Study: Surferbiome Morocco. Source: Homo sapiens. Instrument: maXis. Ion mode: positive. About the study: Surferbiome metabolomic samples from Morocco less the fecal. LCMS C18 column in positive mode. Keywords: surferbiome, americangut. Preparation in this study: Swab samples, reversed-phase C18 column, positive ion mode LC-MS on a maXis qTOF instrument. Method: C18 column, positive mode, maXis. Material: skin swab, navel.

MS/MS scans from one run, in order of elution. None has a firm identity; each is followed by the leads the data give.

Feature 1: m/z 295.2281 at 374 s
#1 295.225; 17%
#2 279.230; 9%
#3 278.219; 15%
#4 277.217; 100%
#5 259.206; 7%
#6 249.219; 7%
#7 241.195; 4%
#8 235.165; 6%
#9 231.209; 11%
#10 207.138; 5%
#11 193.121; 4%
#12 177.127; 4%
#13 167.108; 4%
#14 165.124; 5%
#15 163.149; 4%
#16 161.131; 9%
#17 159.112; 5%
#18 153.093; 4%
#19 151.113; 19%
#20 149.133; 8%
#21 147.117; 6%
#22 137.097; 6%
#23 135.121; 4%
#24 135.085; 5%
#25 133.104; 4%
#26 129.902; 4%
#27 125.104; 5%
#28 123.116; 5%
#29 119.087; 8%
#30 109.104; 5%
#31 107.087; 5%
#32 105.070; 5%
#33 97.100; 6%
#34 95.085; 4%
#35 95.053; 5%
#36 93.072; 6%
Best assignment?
The ion is C18H31O3+.
Assigned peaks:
  93.072 = C7H9+
  105.070 = C8H9+
  107.087 = C8H11+
  119.087 = C9H11+
  137.097 = C9H13O+
  147.117 = C11H15+
  149.133 = C11H17+
  151.113 = C10H15O+
  153.093 = C9H13O2+
  163.149 = C12H19+
  167.108 = C10H15O2+
  207.138 = C13H19O2+ (loss of C5H12O)
  241.195 = C18H25+ (loss of 3 H2O)
  259.206 = C18H27O+ (loss of 2 H2O)
  277.217 = C18H29O2+ (loss of H2O)

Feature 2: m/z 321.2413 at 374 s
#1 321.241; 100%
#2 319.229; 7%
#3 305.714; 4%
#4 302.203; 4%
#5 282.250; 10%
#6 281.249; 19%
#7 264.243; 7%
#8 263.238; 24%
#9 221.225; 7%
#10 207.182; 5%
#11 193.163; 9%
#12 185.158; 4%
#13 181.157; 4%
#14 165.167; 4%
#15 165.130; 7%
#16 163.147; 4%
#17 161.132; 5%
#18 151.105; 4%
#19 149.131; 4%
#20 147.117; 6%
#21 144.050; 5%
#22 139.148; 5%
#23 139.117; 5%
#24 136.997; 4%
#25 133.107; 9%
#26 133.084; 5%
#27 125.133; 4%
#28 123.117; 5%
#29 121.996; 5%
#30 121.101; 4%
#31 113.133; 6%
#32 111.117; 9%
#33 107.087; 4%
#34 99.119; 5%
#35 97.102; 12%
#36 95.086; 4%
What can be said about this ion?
By mass alone: 139.148 C10H19+, 125.133 C9H17+, 113.133 C8H17+, 111.117 C8H15+, 107.087 C8H11+, 99.119 C7H15+, 97.102 C7H13+. Formula candidates: C20H33O3+, score 0.13.

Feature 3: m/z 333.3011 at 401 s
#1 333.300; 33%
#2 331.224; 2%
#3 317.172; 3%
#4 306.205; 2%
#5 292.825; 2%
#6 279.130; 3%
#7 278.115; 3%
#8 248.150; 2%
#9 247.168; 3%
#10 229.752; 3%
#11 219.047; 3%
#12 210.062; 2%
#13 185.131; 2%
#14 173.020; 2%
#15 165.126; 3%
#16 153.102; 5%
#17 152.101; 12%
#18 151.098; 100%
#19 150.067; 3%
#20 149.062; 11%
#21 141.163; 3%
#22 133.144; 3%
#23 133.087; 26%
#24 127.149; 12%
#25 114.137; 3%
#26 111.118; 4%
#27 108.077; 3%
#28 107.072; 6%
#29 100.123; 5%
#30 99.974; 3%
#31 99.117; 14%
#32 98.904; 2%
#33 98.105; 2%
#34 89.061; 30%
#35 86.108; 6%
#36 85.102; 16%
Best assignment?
[M+H]+ of C19H40O4; a weak lead is 2-[2-(2-tridecoxyethoxy)ethoxy]ethanol, CCCCCCCCCCCCCOCCOCCOCCO or something close to it. Likely class: Organooxygen compounds.
Possible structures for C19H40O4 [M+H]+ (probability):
  2-[2-(2-tridecoxyethoxy)ethoxy]ethanol, CCCCCCCCCCCCCOCCOCCOCCO, p=41%
  something else, p=59%
Assigned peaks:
  85.102 = C6H13+
  99.117 = C7H15+
  107.072 = C4H11O3+
  111.118 = C8H15+
  127.149 = C9H19+
  151.098 = C6H15O4+
  333.300 = C19H41O4+ precursor

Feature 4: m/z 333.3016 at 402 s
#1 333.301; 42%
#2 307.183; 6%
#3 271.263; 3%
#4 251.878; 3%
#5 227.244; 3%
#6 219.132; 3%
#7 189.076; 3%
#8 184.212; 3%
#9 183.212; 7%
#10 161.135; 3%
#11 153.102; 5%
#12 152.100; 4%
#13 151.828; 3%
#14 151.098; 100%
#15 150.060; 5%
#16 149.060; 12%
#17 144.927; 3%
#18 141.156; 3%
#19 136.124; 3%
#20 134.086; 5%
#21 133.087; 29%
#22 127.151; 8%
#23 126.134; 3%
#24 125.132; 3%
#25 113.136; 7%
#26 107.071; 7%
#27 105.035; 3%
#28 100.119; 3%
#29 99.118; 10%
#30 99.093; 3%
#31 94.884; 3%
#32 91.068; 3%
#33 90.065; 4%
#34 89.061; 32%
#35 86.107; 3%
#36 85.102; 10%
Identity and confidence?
[M+H]+ of C19H40O4; a weak lead is 2-[2-(2-tridecoxyethoxy)ethoxy]ethanol, CCCCCCCCCCCCCOCCOCCOCCO or something close to it. Likely class: Organooxygen compounds.
Possible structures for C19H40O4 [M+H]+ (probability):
  2-[2-(2-tridecoxyethoxy)ethoxy]ethanol, CCCCCCCCCCCCCOCCOCCOCCO, p=41%
  something else, p=59%
Assigned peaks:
  85.102 = C6H13+
  99.118 = C7H15+
  107.071 = C4H11O3+
  127.151 = C9H19+
  151.098 = C6H15O4+
  183.212 = C13H27+
  333.301 = C19H41O4+ precursor

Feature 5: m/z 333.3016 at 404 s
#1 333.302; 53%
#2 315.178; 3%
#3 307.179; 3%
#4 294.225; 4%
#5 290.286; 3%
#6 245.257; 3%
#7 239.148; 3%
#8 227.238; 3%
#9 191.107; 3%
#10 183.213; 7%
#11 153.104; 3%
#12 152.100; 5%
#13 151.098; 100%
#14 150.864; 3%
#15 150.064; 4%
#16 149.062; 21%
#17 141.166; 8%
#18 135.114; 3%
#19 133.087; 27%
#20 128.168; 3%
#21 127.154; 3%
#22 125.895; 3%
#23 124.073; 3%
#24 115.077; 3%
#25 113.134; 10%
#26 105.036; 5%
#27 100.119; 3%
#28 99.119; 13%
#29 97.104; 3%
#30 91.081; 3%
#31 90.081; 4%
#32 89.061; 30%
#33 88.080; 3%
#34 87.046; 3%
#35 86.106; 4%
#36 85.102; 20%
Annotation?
[M+H]+ of C19H40O4; a weak lead is 2-[2-(2-tridecoxyethoxy)ethoxy]ethanol, CCCCCCCCCCCCCOCCOCCOCCO or something close to it. Likely class: Organooxygen compounds.
Possible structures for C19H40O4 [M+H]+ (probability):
  2-[2-(2-tridecoxyethoxy)ethoxy]ethanol, CCCCCCCCCCCCCOCCOCCOCCO, p=41%
  something else, p=59%
Assigned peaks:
  85.102 = C6H13+
  99.119 = C7H15+
  113.134 = C8H17+
  141.166 = C10H21+
  151.098 = C6H15O4+
  183.213 = C13H27+
  333.302 = C19H41O4+ precursor

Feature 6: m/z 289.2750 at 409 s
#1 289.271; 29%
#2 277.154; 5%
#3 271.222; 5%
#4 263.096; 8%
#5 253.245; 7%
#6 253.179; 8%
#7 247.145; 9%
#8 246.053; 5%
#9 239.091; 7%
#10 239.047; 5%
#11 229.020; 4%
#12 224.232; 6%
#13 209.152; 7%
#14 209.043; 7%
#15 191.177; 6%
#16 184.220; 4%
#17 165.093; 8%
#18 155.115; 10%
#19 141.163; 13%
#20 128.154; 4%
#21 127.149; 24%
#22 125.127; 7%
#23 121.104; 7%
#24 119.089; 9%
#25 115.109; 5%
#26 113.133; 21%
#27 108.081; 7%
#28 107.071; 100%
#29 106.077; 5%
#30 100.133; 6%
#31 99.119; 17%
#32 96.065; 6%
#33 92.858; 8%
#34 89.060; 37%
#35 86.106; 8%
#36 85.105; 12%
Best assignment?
Tentative composition C17H37O3+.
Assigned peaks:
  99.119 = C7H15+
  107.071 = C4H11O3+
  113.133 = C8H17+
  121.104 = C9H13+
  127.149 = C9H19+

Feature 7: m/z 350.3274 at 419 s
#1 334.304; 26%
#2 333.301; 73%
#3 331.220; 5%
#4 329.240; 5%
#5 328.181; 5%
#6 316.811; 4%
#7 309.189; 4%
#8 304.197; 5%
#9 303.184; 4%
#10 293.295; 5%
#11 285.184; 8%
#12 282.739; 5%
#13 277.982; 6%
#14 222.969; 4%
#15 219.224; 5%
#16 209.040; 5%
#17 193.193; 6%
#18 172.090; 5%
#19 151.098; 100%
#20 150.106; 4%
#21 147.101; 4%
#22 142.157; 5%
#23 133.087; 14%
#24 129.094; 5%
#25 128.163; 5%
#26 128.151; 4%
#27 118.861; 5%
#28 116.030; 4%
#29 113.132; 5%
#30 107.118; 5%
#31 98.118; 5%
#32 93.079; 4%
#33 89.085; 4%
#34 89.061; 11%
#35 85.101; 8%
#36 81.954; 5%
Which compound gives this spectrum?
Tentative composition C19H44NO4+. This scan alone may not settle the call.
Possible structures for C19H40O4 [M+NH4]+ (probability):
  2-[2-(2-tridecoxyethoxy)ethoxy]ethanol, CCCCCCCCCCCCCOCCOCCOCCO, p=28%
  something else, p=72%
Assigned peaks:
  85.101 = C6H13+
  113.132 = C8H17+
  151.098 = C6H15O4+
  333.301 = C19H41O4+ (loss of NH3)

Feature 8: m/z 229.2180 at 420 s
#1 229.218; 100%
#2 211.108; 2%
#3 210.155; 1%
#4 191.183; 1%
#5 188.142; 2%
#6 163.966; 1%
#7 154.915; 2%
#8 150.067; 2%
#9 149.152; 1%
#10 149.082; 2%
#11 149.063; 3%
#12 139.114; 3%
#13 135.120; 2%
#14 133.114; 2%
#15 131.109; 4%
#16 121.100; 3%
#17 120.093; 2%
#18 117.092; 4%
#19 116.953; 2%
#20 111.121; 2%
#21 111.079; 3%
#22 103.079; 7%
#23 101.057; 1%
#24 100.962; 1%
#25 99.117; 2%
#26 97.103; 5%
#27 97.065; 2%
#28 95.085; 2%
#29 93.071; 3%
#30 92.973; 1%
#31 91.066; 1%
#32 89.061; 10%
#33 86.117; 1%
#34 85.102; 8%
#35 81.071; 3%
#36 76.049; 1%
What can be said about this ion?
The ion is C14H29O2+.

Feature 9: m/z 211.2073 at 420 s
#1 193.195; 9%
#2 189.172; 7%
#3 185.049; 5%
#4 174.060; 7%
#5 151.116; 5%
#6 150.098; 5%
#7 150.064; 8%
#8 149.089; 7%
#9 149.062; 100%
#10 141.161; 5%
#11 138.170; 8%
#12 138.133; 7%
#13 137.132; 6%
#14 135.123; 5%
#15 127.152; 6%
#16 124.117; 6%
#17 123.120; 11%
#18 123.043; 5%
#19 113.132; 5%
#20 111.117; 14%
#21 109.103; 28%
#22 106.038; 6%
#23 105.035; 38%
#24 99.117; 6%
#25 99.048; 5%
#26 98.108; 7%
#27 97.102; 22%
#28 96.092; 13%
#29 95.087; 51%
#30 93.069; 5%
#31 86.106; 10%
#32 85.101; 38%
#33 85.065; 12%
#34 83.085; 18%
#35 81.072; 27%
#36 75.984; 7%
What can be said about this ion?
The ion is C14H27O+.
Possible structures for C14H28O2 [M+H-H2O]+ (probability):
  Myristic acid, CCCCCCCCCCCCCC(=O)O, p=30%
  1-hydroxytetradecan-4-one, CCCCCCCCCCC(=O)CCCO, p=4%
  something else, p=66%
Assigned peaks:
  81.072 = C6H9+
  83.085 = C6H11+
  85.065 = C5H9O+
  85.101 = C6H13+
  93.069 = C7H9+
  95.087 = C7H11+
  97.102 = C7H13+
  99.117 = C7H15+
  109.103 = C8H13+
  111.117 = C8H15+
  113.132 = C8H17+ (loss of C6H10O)
  193.195 = C14H25+ (loss of H2O)

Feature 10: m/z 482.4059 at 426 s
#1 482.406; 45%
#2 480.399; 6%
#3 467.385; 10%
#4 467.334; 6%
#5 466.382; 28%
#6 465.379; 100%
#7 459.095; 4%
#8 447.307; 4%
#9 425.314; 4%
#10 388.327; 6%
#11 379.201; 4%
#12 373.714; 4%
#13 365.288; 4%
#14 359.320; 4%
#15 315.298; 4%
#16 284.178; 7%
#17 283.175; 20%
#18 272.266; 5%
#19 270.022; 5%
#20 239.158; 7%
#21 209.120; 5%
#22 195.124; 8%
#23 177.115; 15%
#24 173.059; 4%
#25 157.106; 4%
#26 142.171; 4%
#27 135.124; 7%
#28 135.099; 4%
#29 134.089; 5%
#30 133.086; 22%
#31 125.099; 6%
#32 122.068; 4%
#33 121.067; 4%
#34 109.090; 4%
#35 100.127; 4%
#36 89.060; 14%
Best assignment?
C25H56NO7+; most likely C25H52O7 as [M+NH4]+. No structure assigned. Likely class: Organooxygen compounds.
Possible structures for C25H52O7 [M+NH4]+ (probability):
  CCCCCCCCCCCCCOCCOCCOCCOCCOCCOCCO, p=16%
  CC(C)CCCCCCCCCCOCCOCCOCCOCCOCCOCCO, p=15%
  something else, p=69%
Assigned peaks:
  125.099 = C8H13O+
  195.124 = C8H19O5+
  209.120 = C12H17O3+
  283.175 = C12H27O7+
  465.379 = C25H53O7+ (loss of NH3)

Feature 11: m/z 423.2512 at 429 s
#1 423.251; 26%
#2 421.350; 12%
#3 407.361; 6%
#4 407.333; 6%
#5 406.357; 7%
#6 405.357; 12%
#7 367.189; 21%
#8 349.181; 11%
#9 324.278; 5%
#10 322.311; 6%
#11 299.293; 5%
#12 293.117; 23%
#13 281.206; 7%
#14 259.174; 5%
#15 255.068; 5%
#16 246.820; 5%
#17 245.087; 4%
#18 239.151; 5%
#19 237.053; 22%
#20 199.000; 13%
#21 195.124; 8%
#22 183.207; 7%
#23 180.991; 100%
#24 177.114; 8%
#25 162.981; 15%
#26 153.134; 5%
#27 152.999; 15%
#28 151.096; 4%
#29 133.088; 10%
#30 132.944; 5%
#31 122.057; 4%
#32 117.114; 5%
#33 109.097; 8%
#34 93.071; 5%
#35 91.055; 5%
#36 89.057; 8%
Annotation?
Tentatively dibutyl 2-dibutoxyphosphorylbutanedioate, CCCCOC(=O)CC(C(=O)OCCCC)P(=O)(OCCCC)OCCCC (C20H39O7P, [M+H]+).
Possible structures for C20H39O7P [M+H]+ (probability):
  dibutyl 2-dibutoxyphosphorylbutanedioate, CCCCOC(=O)CC(C(=O)OCCCC)P(=O)(OCCCC)OCCCC, p=58%
  (1,4-dioctoxy-1,4-dioxobutan-2-yl)phosphonic acid, CCCCCCCCOC(=O)CC(C(=O)OCCCCCCCC)P(=O)(O)O, p=9%
  2-dioctoxyphosphorylbutanedioic acid, CCCCCCCCOP(=O)(OCCCCCCCC)C(CC(=O)O)C(=O)O, p=4%
  something else, p=29%
Assigned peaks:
  91.055 = C7H7+
  93.071 = C7H9+
  133.088 = C6H13O3+
  151.096 = C6H15O4+
  162.981 = C4H4O5P+
  177.114 = C8H17O4+
  180.991 = C4H6O6P+
  199.000 = C4H8O7P+
  237.053 = C8H14O6P+
  259.174 = C17H23O2+
  293.117 = C12H22O6P+
  349.181 = C16H30O6P+ (loss of C4H10O)
  367.189 = C16H32O7P+ (loss of C4H8)
  423.251 = C20H40O7P+ precursor

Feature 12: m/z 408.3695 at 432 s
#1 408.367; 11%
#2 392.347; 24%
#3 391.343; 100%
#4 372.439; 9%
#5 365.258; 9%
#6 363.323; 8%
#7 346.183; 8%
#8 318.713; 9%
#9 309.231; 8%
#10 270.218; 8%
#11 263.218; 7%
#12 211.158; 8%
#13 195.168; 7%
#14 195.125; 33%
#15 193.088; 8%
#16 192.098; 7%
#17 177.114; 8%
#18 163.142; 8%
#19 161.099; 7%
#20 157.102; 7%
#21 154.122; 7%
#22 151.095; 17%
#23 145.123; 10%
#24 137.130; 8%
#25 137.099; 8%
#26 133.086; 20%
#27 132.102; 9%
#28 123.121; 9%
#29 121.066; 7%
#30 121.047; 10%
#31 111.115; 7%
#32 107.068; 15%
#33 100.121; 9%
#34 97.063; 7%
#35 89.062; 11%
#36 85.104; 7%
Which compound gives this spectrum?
Tentative composition C22H50NO5+.
Possible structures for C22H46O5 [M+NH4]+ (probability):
  2-[2-[2-(2-tetradecoxyethoxy)ethoxy]ethoxy]ethanol, CCCCCCCCCCCCCCOCCOCCOCCOCCO, p=38%
  something else, p=62%
Assigned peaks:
  121.066 = C8H9O+
  145.123 = C8H17O2+
  195.125 = C8H19O5+
  391.343 = C22H47O5+ (loss of NH3)

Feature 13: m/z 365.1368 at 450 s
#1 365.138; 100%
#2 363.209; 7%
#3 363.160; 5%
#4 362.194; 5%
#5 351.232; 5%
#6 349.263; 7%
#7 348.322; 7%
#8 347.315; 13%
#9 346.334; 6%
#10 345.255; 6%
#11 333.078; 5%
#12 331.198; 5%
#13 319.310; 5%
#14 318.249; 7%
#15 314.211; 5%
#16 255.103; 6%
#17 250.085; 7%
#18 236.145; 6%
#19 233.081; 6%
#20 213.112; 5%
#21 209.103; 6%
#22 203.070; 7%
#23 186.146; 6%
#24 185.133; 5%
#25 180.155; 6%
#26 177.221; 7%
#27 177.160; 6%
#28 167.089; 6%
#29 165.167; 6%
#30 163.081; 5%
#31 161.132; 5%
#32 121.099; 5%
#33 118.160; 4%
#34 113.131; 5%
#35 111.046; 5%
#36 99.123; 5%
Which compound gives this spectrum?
Tentative composition C20H22NaO5+. Another ion of the same compound would help confirm this.

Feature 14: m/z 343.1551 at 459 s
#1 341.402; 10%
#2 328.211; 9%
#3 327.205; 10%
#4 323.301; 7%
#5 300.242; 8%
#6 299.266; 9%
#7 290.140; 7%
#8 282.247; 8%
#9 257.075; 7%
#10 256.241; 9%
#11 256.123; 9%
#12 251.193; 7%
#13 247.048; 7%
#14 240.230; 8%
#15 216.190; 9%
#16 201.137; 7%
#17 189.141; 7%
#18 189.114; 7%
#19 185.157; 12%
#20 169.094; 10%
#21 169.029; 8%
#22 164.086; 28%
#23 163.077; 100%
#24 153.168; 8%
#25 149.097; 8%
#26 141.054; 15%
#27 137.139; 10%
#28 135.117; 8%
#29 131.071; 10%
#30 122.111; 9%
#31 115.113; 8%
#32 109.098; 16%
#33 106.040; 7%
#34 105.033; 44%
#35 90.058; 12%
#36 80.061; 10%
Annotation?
[M+H]+ of C20H22O5; probably Di(propylene glycol) dibenzoate, CC(COCC(C)OC(=O)c1ccccc1)OC(=O)c1ccccc1 or a near isomer. Likely class: Benzene and substituted derivatives.
Possible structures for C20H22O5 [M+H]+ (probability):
  Di(propylene glycol) dibenzoate, CC(COCC(C)OC(=O)c1ccccc1)OC(=O)c1ccccc1, p=43%
  3-(3-benzoyloxypropoxy)propyl benzoate, O=C(OCCCOCCCOC(=O)c1ccccc1)c1ccccc1, p=8%
  2-(2-benzoyloxypropoxy)propyl benzoate, CC(COC(=O)c1ccccc1)OCC(C)OC(=O)c1ccccc1, p=6%
  something else, p=43%
Assigned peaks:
  105.033 = C7H5O+
  115.113 = C7H15O+
  131.071 = C6H11O3+
  135.117 = C10H15+
  141.054 = C7H9O3+
  149.097 = C10H13O+
  163.077 = C10H11O2+
  189.114 = C9H17O4+

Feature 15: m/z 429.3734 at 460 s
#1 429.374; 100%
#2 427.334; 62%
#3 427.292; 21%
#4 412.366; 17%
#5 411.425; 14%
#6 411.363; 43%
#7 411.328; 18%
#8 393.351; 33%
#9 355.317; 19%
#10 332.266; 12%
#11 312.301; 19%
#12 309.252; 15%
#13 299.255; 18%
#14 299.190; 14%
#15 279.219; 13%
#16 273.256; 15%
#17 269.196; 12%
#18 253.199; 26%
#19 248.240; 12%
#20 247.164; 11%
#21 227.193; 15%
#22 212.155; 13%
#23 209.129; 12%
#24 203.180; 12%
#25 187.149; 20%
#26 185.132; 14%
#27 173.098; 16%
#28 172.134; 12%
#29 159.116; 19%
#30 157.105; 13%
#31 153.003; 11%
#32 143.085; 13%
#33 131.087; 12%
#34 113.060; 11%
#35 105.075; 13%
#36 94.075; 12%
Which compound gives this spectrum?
Tentative composition C29H49O2+.

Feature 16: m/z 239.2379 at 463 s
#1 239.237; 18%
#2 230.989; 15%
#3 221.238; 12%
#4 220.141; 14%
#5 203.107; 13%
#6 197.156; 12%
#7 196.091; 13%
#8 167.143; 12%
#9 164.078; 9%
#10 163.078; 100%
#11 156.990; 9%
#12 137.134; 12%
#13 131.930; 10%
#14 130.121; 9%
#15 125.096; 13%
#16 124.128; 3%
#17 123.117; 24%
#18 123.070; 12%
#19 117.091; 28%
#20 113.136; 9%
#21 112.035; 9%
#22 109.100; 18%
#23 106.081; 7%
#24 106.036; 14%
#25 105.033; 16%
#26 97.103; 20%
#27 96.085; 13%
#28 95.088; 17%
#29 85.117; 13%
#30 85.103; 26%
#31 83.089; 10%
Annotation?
The ion is C16H31O+. This scan alone may not settle the call. Some main peaks are unassigned, so the spectrum may be mixed.
